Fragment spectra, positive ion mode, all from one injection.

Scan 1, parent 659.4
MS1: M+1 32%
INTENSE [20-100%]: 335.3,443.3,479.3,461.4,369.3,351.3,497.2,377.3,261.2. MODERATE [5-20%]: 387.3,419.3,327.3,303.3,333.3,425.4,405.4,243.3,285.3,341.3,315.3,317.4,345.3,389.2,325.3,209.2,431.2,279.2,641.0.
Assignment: Best ion formula, uncertain: C33H55O13+. This spectrum alone may not be enough to confirm it. Elutes at 36.4 min. Collision energy 35.

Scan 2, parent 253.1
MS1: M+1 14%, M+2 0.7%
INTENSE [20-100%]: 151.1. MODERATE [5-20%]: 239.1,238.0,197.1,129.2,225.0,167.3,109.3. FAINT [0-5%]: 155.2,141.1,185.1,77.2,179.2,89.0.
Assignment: Best ion formula, uncertain: C16H13O3+. This spectrum alone may not be enough to confirm it. Elutes at 37.1 min. Collision energy 35.

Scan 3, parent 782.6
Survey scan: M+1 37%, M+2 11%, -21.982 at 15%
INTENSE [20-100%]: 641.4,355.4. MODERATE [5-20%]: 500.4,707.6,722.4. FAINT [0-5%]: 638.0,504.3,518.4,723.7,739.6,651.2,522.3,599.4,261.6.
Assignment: Best ion formula, uncertain: C44H81NO8P+. This spectrum alone may not be enough to confirm it. Elutes at 37.7 min. Collision energy 35.

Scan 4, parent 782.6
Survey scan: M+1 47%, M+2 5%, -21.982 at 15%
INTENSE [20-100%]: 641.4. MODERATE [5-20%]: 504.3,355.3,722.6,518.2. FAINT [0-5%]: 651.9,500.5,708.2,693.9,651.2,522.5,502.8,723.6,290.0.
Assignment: A weak lead: PC 36:4, C44H80NO8P, [M+H]+. This spectrum alone may not be enough to confirm it. Elutes at 37.9 min. Collision energy 35.

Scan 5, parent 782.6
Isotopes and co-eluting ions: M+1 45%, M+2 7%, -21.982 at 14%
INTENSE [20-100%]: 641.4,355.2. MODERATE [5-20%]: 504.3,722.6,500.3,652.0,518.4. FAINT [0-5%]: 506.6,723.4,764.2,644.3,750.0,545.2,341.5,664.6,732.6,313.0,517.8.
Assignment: Best ion formula, uncertain: C44H81NO8P+. This spectrum alone may not be enough to confirm it. Elutes at 38.0 min. Collision energy 35.

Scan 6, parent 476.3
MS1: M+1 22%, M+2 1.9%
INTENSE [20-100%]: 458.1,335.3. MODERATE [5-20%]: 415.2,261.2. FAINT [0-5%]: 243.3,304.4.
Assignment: Best ion formula, uncertain: C23H43NO7P+. This scan alone may not settle the call. Elutes at 38.0 min. Collision energy 35.

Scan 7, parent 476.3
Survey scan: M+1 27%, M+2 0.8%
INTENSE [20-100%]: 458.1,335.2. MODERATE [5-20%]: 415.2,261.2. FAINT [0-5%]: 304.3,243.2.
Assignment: Best ion formula, uncertain: C23H43NO7P+. This scan alone may not settle the call. Elutes at 38.0 min. Collision energy 35.

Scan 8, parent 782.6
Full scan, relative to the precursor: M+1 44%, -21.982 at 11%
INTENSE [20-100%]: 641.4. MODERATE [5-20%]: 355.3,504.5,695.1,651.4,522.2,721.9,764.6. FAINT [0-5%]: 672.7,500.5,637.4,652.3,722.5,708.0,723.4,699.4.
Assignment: Best ion formula, uncertain: C44H81NO8P+. This spectrum alone may not be enough to confirm it. Elutes at 38.0 min. Collision energy 35.

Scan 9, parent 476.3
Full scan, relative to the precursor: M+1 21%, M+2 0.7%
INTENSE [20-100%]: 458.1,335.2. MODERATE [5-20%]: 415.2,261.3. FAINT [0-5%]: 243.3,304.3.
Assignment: Best ion formula, uncertain: C23H43NO7P+. This scan alone may not settle the call. Elutes at 38.0 min. Collision energy 35.

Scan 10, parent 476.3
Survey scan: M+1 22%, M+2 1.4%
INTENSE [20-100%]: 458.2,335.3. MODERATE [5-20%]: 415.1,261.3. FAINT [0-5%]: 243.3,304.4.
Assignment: Best ion formula, uncertain: C23H43NO7P+. This scan alone may not settle the call. Elutes at 38.1 min. Collision energy 35.

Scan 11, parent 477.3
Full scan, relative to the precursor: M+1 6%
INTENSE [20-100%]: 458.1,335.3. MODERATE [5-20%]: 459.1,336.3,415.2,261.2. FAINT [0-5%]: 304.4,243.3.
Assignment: Best ion formula, uncertain: C23H43NO7P+. What was isolated is the M+1 isotope of that ion. Elutes at 38.1 min. Collision energy 35.

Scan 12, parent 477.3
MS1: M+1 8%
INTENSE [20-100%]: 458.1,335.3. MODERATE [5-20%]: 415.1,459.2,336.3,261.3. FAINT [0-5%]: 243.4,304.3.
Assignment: Best ion formula, uncertain: C23H43NO7P+. What was isolated is the M+1 isotope of that ion. Elutes at 38.1 min. Collision energy 35.

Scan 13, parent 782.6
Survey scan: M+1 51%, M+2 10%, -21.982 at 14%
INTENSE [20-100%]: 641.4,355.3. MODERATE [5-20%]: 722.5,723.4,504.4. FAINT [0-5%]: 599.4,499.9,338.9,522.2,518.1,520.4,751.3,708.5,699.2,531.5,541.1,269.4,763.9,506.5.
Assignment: Best ion formula, uncertain: C44H81NO8P+. This spectrum alone may not be enough to confirm it. Elutes at 38.1 min. Collision energy 35.

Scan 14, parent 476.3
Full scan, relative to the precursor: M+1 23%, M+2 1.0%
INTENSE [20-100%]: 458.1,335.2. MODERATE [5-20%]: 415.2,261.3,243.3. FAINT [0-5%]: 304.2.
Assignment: Best ion formula, uncertain: C23H43NO7P+. This scan alone may not settle the call. Elutes at 38.1 min. Collision energy 35.

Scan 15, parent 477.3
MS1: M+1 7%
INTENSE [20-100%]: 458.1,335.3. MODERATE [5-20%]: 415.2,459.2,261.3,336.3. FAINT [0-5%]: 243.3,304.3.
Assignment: Best ion formula, uncertain: C23H43NO7P+. What was isolated is the M+1 isotope of that ion. Elutes at 38.1 min. Collision energy 35.

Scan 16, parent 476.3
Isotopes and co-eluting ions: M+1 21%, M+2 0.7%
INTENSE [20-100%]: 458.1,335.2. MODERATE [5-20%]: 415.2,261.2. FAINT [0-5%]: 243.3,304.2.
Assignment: Best ion formula, uncertain: C23H43NO7P+. This scan alone may not settle the call. Elutes at 38.1 min. Collision energy 35.

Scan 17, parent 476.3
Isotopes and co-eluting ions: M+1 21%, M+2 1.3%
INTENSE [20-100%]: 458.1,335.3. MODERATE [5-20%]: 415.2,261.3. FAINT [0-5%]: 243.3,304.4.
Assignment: Best ion formula, uncertain: C23H43NO7P+. This scan alone may not settle the call. Elutes at 38.2 min. Collision energy 35.

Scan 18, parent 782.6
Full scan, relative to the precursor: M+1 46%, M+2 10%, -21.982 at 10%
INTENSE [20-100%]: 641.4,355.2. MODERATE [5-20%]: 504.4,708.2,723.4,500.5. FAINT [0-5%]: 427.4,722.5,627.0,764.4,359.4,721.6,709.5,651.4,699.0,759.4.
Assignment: A weak lead: PC 36:4, C44H80NO8P, [M+H]+. This spectrum alone may not be enough to confirm it. Elutes at 38.2 min. Collision energy 35.

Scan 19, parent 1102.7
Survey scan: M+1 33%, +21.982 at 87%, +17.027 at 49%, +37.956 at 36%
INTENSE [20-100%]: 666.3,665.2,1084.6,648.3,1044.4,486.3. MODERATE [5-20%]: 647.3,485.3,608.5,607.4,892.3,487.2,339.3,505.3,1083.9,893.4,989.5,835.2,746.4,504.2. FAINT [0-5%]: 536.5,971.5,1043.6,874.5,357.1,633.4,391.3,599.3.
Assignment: Tentatively Aureobasidin A, CCC(C)C1NC(=O)C2CCCN2C(=O)C(Cc2ccccc2)N(C)C(=O)C(Cc2ccccc2)NC(=O)C(C(C)C)N(C)C(=O)C(C(C)CC)OC(=O)C(C(C)(C)O)N(C)C(=O)C(CC(C)C)NC(=O)C(C(C)C)N(C)C1=O or a related isomer (C60H92N8O11, [M+H]+). What was isolated is the M+1 isotope of that ion. Elutes at 38.3 min. Collision energy 35.

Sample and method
Organism listed for the study: Spinacia oleracea
MS platform: LTQ-FT (Thermo Fisher Scientific)
This injection: tissue: leaf; treatment: normal film; cultivar: Wasesaradaakari
Accession: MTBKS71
